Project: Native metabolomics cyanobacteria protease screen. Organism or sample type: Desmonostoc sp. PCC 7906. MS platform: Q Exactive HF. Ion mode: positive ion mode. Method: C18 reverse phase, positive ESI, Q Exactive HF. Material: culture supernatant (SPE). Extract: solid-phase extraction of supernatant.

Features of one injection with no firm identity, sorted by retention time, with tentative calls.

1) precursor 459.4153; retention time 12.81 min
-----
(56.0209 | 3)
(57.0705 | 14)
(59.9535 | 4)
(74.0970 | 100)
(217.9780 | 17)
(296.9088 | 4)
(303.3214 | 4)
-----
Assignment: By mass alone: 74.0970 C4H12N+, 57.0705 C4H9+. Tentative formulas, best first: C26H55N2O4+ 0.30. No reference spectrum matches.

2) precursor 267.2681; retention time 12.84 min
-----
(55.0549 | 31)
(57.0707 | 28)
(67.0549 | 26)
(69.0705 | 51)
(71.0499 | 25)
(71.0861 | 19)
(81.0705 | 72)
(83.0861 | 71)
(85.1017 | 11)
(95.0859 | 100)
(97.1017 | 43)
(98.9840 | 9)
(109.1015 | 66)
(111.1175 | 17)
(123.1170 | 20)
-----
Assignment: Tentatively the lipid FOH 18:2 (C18H34O, [M+H]+).

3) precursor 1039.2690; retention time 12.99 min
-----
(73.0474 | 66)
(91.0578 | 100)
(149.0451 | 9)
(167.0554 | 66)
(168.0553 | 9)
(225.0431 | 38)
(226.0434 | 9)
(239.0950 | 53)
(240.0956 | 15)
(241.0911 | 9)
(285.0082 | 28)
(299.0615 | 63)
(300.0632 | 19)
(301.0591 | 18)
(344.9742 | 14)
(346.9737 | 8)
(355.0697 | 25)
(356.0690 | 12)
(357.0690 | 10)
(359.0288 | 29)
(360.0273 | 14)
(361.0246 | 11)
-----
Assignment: Likely siloxane background ion.

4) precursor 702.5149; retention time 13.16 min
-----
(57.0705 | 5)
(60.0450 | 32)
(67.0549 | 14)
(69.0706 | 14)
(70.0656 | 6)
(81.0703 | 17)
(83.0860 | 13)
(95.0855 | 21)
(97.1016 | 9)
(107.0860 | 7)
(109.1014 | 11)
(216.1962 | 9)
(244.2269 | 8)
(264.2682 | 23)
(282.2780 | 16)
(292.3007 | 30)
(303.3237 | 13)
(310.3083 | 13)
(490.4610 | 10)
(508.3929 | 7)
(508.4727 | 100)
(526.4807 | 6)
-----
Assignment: By mass alone: 95.0855 C7H11+, 83.0860 C6H11+, 81.0703 C6H9+, 67.0549 C5H7+, 60.0450 C2H6NO+. No confident formula. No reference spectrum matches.

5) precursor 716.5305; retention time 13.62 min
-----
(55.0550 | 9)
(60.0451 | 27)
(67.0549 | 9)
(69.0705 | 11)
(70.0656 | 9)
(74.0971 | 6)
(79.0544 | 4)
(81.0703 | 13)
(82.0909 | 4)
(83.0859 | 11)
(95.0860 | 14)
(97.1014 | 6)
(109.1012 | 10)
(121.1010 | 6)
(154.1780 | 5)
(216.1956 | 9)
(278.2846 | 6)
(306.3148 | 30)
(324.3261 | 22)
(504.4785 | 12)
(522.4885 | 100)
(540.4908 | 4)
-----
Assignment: By mass alone: 109.1012 C8H13+, 95.0860 C7H11+, 83.0859 C6H11+, 81.0703 C6H9+, 69.0705 C5H9+. Tentative formulas, best first: C39H74NO10+ 0.54. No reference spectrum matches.

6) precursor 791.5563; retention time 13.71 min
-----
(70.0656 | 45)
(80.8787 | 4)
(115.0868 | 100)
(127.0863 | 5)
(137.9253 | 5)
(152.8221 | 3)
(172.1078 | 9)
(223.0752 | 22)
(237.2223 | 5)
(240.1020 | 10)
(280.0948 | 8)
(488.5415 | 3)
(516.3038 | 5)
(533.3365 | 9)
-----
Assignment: By mass alone: 115.0868 C5H11N2O+, 70.0656 C4H8N+. Often a marker: 70.0656 (proline immonium); isomers are possible. No confident formula. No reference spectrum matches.

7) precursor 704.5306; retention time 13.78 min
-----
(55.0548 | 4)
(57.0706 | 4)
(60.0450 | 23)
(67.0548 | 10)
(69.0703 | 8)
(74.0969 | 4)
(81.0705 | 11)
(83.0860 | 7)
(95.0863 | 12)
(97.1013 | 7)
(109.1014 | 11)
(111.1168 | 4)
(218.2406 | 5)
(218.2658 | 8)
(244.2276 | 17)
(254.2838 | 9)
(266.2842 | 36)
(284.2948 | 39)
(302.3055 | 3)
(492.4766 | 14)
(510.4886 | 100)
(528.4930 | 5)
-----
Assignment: [M+H]+ of C38H73NO10; a weak lead is Alpha-Galactouronosylceramide II, CCCCCCCCCCCCCCCC(O)C(COC1OC(C(=O)O)C(O)C(O)C1O)NC(=O)C(O)CCCCCCCCCCCC or something close to it. Class: Sphingolipids.
Structure candidates for C38H73NO10 [M+H]+, most likely first: Alpha-Galactouronosylceramide II, CCCCCCCCCCCCCCCC(O)C(COC1OC(C(=O)O)C(O)C(O)C1O)NC(=O)C(O)CCCCCCCCCCCC: 69%; none of these: 31%

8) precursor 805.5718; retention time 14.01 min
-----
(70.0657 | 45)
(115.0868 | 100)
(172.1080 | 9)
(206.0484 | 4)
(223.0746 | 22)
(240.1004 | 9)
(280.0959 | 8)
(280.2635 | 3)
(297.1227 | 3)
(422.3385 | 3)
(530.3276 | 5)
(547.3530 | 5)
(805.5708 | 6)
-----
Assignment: By mass alone: 172.1080 C7H14N3O2+, 115.0868 C5H11N2O+, 70.0657 C4H8N+. Often a marker: 70.0657 (proline immonium); isomers are possible. No confident formula. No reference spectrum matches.

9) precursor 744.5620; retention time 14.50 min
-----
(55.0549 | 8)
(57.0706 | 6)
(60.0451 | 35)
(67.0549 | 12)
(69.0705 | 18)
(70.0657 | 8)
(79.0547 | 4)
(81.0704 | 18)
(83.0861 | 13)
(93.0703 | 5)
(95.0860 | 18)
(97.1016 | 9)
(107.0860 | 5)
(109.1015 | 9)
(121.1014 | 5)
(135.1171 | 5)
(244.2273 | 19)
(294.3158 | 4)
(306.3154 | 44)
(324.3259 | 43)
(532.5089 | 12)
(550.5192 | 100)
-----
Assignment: Likely formula C41H77NO10 ([M+H]+, ion C41H78NO10+). Class: Sphingolipids.
Structure candidates for C41H77NO10 [M+H]+, most likely first: CCCCCCCCCCCCC(O)C(=O)NC(COC1OC(C(=O)O)C(O)C(O)C1O)C(O)CCCCCCCCCC1CC1CCCCCC: 30%; none of these: 70%

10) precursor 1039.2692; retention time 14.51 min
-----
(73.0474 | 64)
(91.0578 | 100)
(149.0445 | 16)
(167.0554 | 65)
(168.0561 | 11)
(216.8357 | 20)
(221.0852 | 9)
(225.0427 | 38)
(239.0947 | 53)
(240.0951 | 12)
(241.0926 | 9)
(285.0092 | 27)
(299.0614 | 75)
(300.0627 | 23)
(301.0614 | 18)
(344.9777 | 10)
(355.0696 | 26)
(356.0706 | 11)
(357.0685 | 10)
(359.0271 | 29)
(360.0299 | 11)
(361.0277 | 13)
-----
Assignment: Likely siloxane background ion.

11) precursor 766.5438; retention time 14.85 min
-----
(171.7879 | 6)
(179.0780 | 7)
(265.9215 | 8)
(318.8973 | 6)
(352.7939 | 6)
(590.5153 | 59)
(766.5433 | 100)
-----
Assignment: [M+Na]+ of C41H77NO10; a weak lead is CCCCCC=CCCCCCCCCCC(O)C(COC1OC(C(=O)O)C(O)C(O)C1O)NC(=O)C(O)CCCCCCCCCCCCCC or something close to it. Another ion of the same compound would help confirm this.

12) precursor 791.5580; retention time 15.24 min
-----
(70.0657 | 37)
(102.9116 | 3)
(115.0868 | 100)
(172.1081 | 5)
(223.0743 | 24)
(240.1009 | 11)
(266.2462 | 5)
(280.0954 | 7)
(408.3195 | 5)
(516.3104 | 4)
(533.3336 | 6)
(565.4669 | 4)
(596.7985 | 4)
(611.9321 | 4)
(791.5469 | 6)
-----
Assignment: By mass alone: 172.1081 C7H14N3O2+, 115.0868 C5H11N2O+, 70.0657 C4H8N+. Often a marker: 70.0657 (proline immonium); isomers are possible. No confident formula. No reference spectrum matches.
